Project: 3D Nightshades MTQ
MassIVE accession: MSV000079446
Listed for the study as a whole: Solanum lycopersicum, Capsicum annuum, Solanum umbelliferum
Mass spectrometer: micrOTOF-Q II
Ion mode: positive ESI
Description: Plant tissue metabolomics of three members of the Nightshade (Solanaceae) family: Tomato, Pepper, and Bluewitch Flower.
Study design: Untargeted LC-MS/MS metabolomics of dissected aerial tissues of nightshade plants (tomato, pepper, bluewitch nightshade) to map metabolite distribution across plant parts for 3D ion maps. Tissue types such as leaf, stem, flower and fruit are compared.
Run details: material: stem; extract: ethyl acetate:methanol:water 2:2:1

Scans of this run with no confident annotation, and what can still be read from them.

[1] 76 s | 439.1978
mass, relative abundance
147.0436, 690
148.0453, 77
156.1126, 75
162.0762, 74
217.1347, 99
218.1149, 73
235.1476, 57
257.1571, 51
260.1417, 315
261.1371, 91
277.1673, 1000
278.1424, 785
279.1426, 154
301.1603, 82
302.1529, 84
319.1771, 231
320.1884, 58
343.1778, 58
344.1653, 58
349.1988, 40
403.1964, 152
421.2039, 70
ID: Ion C23H27N4O5+, likely [M+H]+ of C23H26N4O5; structure open. Estimated probability 0.74.
Assigned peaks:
- 147.0436 C9H7O2+
- 156.1126 C7H14N3O+
- 162.0762 C6H12NO4+
- 217.1347 C13H17N2O+
- 218.1149 C8H16N3O4+
- 235.1476 C18H19+
- 279.1426 C13H19N4O3+
- 343.1778 C18H23N4O3+

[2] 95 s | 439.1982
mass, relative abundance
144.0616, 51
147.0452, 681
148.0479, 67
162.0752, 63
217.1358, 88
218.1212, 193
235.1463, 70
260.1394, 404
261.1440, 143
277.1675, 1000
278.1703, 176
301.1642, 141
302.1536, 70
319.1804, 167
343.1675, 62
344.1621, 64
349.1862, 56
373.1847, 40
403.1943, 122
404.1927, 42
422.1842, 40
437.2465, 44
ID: Ion C23H27N4O5+, likely [M+H]+ of C23H26N4O5; structure open. Estimated probability 0.72.
Assigned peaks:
- 147.0452 C9H7O2+
- 162.0752 C6H12NO4+
- 217.1358 C13H17N2O+
- 260.1394 C14H18N3O2+
- 301.1642 C16H21N4O2+
- 343.1675 C19H23N2O4+
- 344.1621 C18H22N3O4+

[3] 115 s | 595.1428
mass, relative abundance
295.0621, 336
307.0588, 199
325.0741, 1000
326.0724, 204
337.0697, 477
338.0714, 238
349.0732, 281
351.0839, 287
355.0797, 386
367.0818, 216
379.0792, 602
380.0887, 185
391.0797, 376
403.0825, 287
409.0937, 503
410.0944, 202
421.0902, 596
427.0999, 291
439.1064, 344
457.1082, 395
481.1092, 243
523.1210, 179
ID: Ion formula probably C30H27O13+. Estimated probability 0.53.
Assigned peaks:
- 295.0621 C17H11O5+
- 307.0588 C18H11O5+
- 337.0697 C19H13O6+
- 355.0797 C19H15O7+
- 367.0818 C20H15O7+
- 379.0792 C21H15O7+
- 391.0797 C22H15O7+
- 421.0902 C23H17O8+
- 439.1064 C23H19O9+
- 457.1082 C23H21O10+
- 481.1092 C25H21O10+
- 523.1210 C27H23O11+

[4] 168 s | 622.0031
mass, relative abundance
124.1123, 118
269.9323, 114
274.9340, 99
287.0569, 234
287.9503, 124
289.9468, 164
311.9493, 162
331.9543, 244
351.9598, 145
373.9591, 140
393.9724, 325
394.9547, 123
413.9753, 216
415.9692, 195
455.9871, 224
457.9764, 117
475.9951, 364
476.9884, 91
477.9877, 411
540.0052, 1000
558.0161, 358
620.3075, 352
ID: Likely inorganic or metal-containing ion. A better scan would help confirm this. Estimated probability 0.78.

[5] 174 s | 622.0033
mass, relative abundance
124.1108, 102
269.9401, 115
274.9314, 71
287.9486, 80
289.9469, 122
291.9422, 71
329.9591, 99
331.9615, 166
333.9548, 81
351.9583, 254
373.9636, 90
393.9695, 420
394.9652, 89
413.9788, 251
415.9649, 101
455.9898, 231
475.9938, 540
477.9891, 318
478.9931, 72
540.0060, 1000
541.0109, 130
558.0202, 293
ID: Likely inorganic or metal-containing ion. A better scan would help confirm this. Estimated probability 0.78.

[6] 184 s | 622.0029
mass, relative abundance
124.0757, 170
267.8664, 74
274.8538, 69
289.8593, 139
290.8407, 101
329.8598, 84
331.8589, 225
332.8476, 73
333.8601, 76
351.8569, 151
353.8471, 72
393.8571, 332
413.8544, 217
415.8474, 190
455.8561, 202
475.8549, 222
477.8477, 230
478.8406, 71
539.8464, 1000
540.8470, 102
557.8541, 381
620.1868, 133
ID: Likely inorganic or metal-containing ion. A better scan would help confirm this. Estimated probability 0.78.

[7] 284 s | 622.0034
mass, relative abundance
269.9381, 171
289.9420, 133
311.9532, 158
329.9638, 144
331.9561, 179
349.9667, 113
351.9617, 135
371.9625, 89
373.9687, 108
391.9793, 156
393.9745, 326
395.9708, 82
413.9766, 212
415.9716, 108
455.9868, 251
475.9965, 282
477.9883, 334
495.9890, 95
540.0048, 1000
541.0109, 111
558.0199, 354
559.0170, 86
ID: Likely inorganic or metal-containing ion. A better scan would help confirm this. Estimated probability 0.78.

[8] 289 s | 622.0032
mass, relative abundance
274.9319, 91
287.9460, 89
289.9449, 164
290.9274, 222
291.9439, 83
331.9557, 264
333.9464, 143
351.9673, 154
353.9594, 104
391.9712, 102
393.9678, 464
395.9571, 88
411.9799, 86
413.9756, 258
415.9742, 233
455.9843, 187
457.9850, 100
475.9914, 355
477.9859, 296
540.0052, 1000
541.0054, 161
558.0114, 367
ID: Likely inorganic or metal-containing ion. Estimated probability 0.80.

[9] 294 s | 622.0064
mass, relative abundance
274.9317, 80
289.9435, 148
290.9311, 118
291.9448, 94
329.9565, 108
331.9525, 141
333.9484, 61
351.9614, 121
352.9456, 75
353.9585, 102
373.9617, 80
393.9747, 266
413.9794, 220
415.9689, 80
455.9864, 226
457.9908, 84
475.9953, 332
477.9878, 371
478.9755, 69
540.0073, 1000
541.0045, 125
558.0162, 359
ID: Likely inorganic or metal-containing ion. A better scan would help confirm this. Estimated probability 0.78.

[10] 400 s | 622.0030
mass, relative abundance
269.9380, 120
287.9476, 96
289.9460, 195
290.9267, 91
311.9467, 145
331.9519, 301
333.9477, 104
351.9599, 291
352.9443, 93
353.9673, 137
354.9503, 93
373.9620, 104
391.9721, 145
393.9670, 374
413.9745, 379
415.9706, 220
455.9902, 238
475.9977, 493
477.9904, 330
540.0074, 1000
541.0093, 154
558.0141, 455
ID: Likely inorganic or metal-containing ion. A better scan would help confirm this. Estimated probability 0.78.

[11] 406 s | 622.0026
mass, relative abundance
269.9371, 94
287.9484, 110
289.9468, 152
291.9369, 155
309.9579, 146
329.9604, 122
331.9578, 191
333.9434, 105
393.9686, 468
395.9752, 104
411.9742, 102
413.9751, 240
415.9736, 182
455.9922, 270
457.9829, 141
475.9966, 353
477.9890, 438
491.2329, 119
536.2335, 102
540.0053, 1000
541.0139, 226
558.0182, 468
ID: Likely inorganic or metal-containing ion. A better scan would help confirm this. Estimated probability 0.78.

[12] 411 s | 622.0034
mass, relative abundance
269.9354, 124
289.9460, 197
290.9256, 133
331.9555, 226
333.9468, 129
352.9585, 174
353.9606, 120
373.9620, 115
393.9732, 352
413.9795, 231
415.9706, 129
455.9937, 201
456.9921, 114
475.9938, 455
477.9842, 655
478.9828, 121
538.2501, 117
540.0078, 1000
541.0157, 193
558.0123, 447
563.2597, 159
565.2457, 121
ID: Likely inorganic or metal-containing ion. Estimated probability 0.80.

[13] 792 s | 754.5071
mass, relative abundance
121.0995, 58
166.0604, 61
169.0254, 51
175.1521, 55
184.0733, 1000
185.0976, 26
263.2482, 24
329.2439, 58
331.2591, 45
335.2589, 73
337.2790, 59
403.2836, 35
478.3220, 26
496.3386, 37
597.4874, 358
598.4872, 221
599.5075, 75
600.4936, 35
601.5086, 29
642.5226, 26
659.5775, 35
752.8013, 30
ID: Tentatively the lipid PS O-35:5 (C41H72NO9P, [M+H]+). Estimated probability 0.53.
Assigned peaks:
- 121.0995 C9H13+
- 169.0254 C4H10O5P+
- 184.0733 C5H15NO4P+
- 329.2439 C22H33O2+
- 335.2589 C21H35O3+
- 599.5075 C39H67O4+

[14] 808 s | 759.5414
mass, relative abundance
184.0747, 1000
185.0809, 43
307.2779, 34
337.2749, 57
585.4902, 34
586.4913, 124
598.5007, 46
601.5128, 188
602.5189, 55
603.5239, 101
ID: Ion C44H76N2O6P+, likely [M+H]+ of C44H75N2O6P; structure open. Estimated probability 0.74.

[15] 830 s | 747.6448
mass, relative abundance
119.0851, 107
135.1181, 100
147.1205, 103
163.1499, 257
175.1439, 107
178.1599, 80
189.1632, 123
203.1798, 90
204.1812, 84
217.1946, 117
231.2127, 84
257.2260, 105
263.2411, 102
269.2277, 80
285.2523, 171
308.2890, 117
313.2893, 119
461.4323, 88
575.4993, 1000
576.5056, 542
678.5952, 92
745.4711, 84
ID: Ion formula probably C47H87O6+. Estimated probability 0.58.
Assigned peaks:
- 119.0851 C9H11+
- 135.1181 C10H15+
- 163.1499 C12H19+
- 189.1632 C14H21+
- 203.1798 C15H23+
- 217.1946 C16H25+
- 231.2127 C17H27+
- 257.2260 C19H29+
- 269.2277 C20H29+
- 313.2893 C23H37+
- 461.4323 C31H57O2+
- 575.4993 C37H67O4+

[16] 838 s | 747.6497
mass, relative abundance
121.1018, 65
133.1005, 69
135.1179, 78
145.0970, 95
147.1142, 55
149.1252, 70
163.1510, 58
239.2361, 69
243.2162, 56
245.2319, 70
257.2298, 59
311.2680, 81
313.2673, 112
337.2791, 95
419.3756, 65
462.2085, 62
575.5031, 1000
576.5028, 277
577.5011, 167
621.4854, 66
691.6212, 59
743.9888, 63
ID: Ion formula probably C47H87O6+.
Assigned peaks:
- 121.1018 C9H13+
- 133.1005 C10H13+
- 135.1179 C10H15+
- 239.2361 C16H31O+
- 419.3756 C24H51O5+
- 575.5031 C37H67O4+
- 691.6212 C44H83O5+
